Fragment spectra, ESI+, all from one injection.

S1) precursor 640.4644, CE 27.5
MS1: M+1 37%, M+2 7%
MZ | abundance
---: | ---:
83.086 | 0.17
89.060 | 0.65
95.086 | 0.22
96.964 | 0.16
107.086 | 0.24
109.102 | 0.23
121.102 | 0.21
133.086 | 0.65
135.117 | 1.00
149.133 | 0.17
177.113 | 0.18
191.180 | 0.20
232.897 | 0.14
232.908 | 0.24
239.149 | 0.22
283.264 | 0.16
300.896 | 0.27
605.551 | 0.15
Tentative composition C32H66NO11+. The call may need more than this one scan. Estimated probability 0.79. tR 985 s.
Annotated peaks: 83.086 C6H11+ | 89.060 C4H9O2+ | 95.086 C7H11+ | 107.086 C8H11+ | 109.102 C8H13+ | 121.102 C9H13+ | 133.086 C6H13O3+ | 135.117 C10H15+ | 149.133 C11H17+ | 177.113 C8H17O4+ | 191.180 C14H23+ | 239.149 C10H23O6+ | 283.264 C18H35O2+

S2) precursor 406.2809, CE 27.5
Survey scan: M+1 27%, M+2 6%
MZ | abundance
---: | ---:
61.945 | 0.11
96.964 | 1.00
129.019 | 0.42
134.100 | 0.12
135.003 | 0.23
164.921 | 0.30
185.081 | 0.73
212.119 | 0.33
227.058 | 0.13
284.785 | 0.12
Ion C20H40NO7+, likely [M+NH4]+ of C20H36O7; structure open. Some main peaks are unassigned, so the spectrum may be mixed. tR 985 s.

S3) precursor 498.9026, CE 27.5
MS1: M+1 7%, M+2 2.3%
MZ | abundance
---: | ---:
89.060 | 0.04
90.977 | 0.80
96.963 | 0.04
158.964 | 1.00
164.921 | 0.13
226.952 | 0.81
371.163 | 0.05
Reads as inorganic or metal-containing ion. Estimated probability 0.80. tR 986 s.

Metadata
Source: Homo sapiens
Mass spectrometer: Thermo Q Exactive Orbitrap
This injection: material: adipose tissue; clinical group: healthy; extract: acetonitrile phase (polar lipids); extraction phase: ACN; sample source: Abdominal WAT; chromatography: Reversed phase; Thermo Accucore C18 (150 x 2.1mm,2.6um)
Dataset: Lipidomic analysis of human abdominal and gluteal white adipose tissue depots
